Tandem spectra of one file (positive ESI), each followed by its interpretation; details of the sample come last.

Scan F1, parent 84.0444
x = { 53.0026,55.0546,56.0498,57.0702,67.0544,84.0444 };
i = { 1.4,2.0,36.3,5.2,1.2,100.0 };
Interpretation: Ion C4H6NO+, likely [M+H]+ of C4H5NO; structure open. Estimated probability 0.79. Retention 1 s.
Peaks: 84.0444: C4H6NO+ (precursor); 56.0498: C3H6N+

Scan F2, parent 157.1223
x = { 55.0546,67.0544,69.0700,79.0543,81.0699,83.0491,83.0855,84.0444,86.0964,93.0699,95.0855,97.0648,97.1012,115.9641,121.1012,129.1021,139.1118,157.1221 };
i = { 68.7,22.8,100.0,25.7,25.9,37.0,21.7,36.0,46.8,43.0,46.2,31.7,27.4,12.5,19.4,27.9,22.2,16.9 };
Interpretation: Mass differences fit H2O to 139.1118, 2 H2O to 121.1012, C2H4O2 to 97.1012. By mass alone: 139.1118 C9H15O+, 129.1021 C6H13N2O+, 97.1012 C7H13+, 97.0648 C6H9O+, 95.0855 C7H11+, 86.0964 C5H12N+, 84.0444 C4H6NO+, 83.0855 C6H11+, 83.0491 C5H7O+, 81.0699 C6H9+, 69.0700 C5H9+, 67.0544 C5H7+, 55.0546 C4H7+. No formula scored well. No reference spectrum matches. Retention 2 s.

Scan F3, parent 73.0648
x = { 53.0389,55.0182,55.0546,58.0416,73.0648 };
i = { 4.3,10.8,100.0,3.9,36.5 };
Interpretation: Ion C4H9O+, likely [M+H]+ of C4H8O; structure open. Likely class: Organooxygen compounds. Estimated probability 0.95. Retention 3 s.
Peaks: 73.0648: C4H9O+ (precursor); 55.0546: C4H7+
Candidates for C4H8O [M+H]+, with the chance of each: Butanone, CCC(C)=O: 0.47; 2-methylpropanal, CC(C)C=O: 0.11; other: 0.42

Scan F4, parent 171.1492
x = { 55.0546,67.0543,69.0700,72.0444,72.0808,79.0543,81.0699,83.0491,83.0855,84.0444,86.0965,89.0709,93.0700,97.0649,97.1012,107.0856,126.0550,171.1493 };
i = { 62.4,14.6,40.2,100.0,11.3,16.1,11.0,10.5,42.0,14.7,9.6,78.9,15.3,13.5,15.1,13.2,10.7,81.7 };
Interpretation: Ion C9H19N2O+, likely [M+H]+ of C9H18N2O; structure open. Estimated probability 0.88. Retention 3 s.
Peaks: 171.1493: C9H19N2O+ (precursor); 107.0856: C8H11+; 97.1012: C7H13+; 97.0649: C6H9O+; 93.0700: C7H9+; 89.0709: C3H9N2O+; 86.0965: C5H12N+; 84.0444: C4H6NO+; 83.0855: C6H11+; 83.0491: C5H7O+; 81.0699: C6H9+; 79.0543: C6H7+; 72.0808: C4H10N+; 72.0444: C3H6NO+; 69.0700: C5H9+; 67.0543: C5H7+; 55.0546: C4H7+

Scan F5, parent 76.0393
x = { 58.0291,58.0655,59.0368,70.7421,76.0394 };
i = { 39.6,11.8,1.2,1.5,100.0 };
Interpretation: Likely Glycine, NCC(=O)O (C2H5NO2, [M+H]+). Likely class: Carboxylic acids and derivatives. This scan alone may not settle the call. Estimated probability 0.84. Retention 4 s.
Peaks: 76.0394: C2H6NO2+ (precursor); 58.0291: C2H4NO+
Candidates for C2H5NO2 [M+H]+, with the chance of each: Glycine, NCC(=O)O: 0.84; other: 0.16

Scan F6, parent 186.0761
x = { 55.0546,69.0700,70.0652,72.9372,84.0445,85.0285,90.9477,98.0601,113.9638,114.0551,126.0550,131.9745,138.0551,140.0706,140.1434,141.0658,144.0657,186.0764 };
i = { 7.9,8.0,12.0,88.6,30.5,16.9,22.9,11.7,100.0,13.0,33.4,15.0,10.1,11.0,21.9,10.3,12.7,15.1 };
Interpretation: Composition C8H12NO4+; not identified further. Much of the strong signal is not assigned to this ion. Retention 5 s.

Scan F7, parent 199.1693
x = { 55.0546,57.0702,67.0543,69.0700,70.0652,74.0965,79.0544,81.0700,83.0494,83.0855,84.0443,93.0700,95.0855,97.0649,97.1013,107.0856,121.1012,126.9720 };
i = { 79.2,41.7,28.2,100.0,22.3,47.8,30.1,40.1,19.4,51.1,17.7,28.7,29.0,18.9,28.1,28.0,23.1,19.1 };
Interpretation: By mass alone: 97.1013 C7H13+, 97.0649 C6H9O+, 95.0855 C7H11+, 83.0855 C6H11+, 83.0494 C5H7O+, 81.0700 C6H9+, 69.0700 C5H9+, 67.0543 C5H7+, 57.0702 C4H9+, 55.0546 C4H7+. No formula scored well. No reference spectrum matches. Retention 5 s.

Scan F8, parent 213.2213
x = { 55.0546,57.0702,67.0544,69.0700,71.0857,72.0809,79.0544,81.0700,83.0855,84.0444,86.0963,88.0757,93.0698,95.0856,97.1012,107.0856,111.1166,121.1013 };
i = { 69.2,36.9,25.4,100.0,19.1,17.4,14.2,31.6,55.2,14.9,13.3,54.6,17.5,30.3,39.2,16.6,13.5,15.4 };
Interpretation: By mass alone: 111.1166 C8H15+, 97.1012 C7H13+, 83.0855 C6H11+, 71.0857 C5H11+, 69.0700 C5H9+, 57.0702 C4H9+, 55.0546 C4H7+. No formula scored well. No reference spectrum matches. Retention 5 s.

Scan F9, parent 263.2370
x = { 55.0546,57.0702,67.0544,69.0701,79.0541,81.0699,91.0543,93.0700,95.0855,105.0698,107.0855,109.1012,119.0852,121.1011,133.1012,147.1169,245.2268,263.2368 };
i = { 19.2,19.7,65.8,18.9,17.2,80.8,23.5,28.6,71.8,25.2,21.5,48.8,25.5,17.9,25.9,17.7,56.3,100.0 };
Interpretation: Composition C18H31O+; not identified further. Likely class: Fatty Acyls. Estimated probability 1.00. Retention 6 s.
Peaks: 263.2368: C18H31O+ (precursor); 245.2268: C18H29+; 147.1169: C11H15+; 133.1012: C10H13+; 121.1011: C9H13+; 119.0852: C9H11+; 109.1012: C8H13+; 107.0855: C8H11+; 105.0698: C8H9+; 95.0855: C7H11+; 93.0700: C7H9+; 91.0543: C7H7+; 81.0699: C6H9+; 79.0541: C6H7+; 69.0701: C5H9+; 67.0544: C5H7+; 57.0702: C4H9+; 55.0546: C4H7+

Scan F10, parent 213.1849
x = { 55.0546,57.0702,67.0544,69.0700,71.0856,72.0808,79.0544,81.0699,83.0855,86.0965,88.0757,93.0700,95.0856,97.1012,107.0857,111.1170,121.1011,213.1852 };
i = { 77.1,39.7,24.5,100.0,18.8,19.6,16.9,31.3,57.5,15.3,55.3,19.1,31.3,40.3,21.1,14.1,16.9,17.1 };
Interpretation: By mass alone: 111.1170 C8H15+, 97.1012 C7H13+, 95.0856 C7H11+, 83.0855 C6H11+, 81.0699 C6H9+, 71.0856 C5H11+, 69.0700 C5H9+, 67.0544 C5H7+, 57.0702 C4H9+, 55.0546 C4H7+. No formula scored well. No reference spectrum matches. Retention 6 s.

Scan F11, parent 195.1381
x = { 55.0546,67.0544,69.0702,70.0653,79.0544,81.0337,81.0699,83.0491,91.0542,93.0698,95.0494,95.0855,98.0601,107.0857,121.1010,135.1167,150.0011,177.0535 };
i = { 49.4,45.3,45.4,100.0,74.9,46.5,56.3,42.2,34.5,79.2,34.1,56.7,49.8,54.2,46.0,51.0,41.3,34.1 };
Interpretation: Mass differences fit C2H4O2 to 135.1167. By mass alone: 135.1167 C10H15+, 121.1010 C9H13+, 107.0857 C8H11+, 95.0855 C7H11+, 95.0494 C6H7O+, 93.0698 C7H9+, 91.0542 C7H7+, 83.0491 C5H7O+, 81.0699 C6H9+, 81.0337 C5H5O+, 79.0544 C6H7+, 69.0702 C5H9+, 67.0544 C5H7+, 55.0546 C4H7+. No formula scored well. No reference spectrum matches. Retention 7 s.

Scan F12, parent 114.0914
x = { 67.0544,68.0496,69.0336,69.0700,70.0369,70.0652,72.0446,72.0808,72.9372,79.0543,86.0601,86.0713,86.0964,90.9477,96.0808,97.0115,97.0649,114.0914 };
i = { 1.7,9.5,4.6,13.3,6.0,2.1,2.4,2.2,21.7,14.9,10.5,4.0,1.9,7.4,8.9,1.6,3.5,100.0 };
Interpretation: Tentatively Caprolactam, OC1=NCCCCC1 (C6H11NO, [M+H]+). Estimated probability 0.68. Retention 7 s.
Peaks: 114.0914: C6H12NO+ (precursor); 97.0649: C6H9O+; 96.0808: C6H10N+; 86.0964: C5H12N+; 86.0601: C4H8NO+; 79.0543: C6H7+; 72.0808: C4H10N+; 72.0446: C3H6NO+; 70.0652: C4H8N+; 69.0700: C5H9+; 69.0336: C4H5O+; 68.0496: C4H6N+; 67.0544: C5H7+
Candidates, with the chance of each: Caprolactam, OC1=NCCCCC1 as [M+H]+: 0.68; Aminocaproic acid, NCCCCCC(=O)O as [M+H-H2O]+: 0.04; other: 0.28

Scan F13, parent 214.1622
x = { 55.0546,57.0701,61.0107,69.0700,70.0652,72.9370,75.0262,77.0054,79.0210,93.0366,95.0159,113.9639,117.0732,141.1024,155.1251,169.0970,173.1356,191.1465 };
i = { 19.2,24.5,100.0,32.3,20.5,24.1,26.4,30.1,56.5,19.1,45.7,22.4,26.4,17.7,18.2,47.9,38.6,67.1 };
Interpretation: Best ion formula, uncertain: C12H24NS+. The call may need more than this one scan. Estimated probability 0.67. Retention 9 s.
Peaks: 173.1356: C10H21S+; 117.0732: C6H13S+; 75.0262: C3H7S+; 70.0652: C4H8N+; 69.0700: C5H9+; 61.0107: C2H5S+; 57.0701: C4H9+; 55.0546: C4H7+

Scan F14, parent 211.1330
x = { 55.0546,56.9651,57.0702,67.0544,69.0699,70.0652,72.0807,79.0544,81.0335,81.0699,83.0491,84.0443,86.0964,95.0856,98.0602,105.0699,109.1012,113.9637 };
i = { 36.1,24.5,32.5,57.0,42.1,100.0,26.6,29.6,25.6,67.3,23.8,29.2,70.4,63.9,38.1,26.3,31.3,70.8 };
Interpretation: By mass alone: 109.1012 C8H13+, 105.0699 C8H9+, 95.0856 C7H11+, 86.0964 C5H12N+, 83.0491 C5H7O+, 81.0699 C6H9+, 81.0335 C5H5O+, 79.0544 C6H7+, 72.0807 C4H10N+, 69.0699 C5H9+, 67.0544 C5H7+, 57.0702 C4H9+, 55.0546 C4H7+. No formula scored well. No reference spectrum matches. Retention 9 s.

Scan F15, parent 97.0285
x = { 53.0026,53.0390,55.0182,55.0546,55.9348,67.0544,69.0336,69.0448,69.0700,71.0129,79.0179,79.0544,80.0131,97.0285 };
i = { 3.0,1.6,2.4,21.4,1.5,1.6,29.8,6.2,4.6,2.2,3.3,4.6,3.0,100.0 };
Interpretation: Ion C5H5O2+, likely [M+H]+ of C5H4O2; structure open. Retention 10 s.

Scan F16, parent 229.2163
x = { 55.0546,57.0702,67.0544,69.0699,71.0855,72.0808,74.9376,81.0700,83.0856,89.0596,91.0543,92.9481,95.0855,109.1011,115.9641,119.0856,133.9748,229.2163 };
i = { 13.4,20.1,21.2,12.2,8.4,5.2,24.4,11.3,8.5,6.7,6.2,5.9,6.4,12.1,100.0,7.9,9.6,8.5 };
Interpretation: Composition C14H29O2+; not identified further. Much of the strong signal is not assigned to this ion. Retention 10 s.

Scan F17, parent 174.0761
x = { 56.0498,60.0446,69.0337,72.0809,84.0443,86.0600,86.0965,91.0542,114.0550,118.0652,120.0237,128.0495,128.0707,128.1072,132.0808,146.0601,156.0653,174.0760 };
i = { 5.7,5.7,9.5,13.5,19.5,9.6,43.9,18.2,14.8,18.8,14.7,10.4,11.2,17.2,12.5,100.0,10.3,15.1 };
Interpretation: Composition C7H12NO4+; not identified further. Retention 10 s.

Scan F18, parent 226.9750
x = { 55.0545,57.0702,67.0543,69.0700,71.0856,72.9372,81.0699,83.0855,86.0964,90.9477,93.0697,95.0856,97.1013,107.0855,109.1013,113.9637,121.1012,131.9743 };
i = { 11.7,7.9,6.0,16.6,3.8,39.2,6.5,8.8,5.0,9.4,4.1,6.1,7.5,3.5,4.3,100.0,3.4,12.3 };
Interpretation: Probably not a sample metabolite as such: iron adduct ion, FeC6H7N2O4+. Estimated probability 0.51. Retention 11 s.

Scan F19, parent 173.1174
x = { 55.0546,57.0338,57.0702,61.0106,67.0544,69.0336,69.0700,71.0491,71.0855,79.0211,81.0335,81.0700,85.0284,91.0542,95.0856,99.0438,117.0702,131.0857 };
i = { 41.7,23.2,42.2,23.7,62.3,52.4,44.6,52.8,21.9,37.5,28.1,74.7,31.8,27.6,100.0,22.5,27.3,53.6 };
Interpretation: By mass alone: 99.0438 C5H7O2+, 95.0856 C7H11+, 85.0284 C4H5O2+, 81.0700 C6H9+, 71.0855 C5H11+, 71.0491 C4H7O+, 69.0700 C5H9+, 69.0336 C4H5O+, 67.0544 C5H7+, 57.0702 C4H9+, 57.0338 C3H5O+, 55.0546 C4H7+. No formula scored well. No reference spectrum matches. Retention 11 s.

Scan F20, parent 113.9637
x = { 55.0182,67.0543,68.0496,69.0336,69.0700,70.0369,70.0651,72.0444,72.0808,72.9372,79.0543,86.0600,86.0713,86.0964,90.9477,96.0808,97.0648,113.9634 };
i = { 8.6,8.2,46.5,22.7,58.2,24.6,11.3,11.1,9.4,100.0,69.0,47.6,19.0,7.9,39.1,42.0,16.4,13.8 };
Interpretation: Probably not a sample metabolite as such: iron adduct ion, FeC2H4NO+. Estimated probability 0.97. Retention 12 s.

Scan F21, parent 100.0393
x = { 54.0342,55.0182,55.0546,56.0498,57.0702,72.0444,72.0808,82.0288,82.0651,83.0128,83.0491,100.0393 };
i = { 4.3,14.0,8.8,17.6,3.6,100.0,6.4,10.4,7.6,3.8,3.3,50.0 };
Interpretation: Tentatively Succinimide, O=C1CCC(=O)N1 (C4H5NO2, [M+H]+). Estimated probability 0.56. Retention 12 s.
Peaks: 100.0393: C4H6NO2+ (precursor); 82.0288: C4H4NO+; 72.0444: C3H6NO+; 56.0498: C3H6N+; 55.0182: C3H3O+; 54.0342: C3H4N+
Candidates for C4H5NO2 [M+H]+, with the chance of each: Succinimide, O=C1CCC(=O)N1: 0.56; 5-iminooxolan-2-one, N=C1CCC(=O)O1: 0.12; other: 0.32

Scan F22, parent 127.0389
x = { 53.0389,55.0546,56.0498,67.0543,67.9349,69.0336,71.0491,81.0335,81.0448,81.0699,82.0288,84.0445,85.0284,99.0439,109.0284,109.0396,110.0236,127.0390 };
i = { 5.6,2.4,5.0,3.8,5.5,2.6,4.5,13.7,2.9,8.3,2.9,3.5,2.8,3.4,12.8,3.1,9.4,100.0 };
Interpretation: Composition C6H7O3+; not identified further. Retention 13 s.

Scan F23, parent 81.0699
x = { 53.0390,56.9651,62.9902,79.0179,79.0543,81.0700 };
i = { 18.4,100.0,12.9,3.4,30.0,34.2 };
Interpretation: Composition C6H9+; not identified further. Much of the strong signal is not assigned to this ion. Retention 13 s.

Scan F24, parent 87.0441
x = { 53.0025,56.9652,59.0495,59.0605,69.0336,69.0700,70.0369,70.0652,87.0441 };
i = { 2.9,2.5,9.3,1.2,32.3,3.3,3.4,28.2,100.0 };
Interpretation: Mass differences fit H2O to 69.0336, CO to 59.0495. By mass alone: 69.0336 C4H5O+, 59.0495 C3H7O+. No formula scored well. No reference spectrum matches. Retention 14 s.

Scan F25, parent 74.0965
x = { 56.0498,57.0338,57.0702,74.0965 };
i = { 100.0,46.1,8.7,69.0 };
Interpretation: Best ion formula, uncertain: C4H12N+. Retention 14 s.

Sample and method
Instrument: Q Exactive
Study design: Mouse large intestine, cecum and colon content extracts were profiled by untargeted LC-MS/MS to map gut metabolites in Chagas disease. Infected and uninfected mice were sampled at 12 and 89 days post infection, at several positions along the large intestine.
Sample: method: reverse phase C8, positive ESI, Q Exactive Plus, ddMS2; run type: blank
Data set: Mice GIMap Large-Intestine Positive
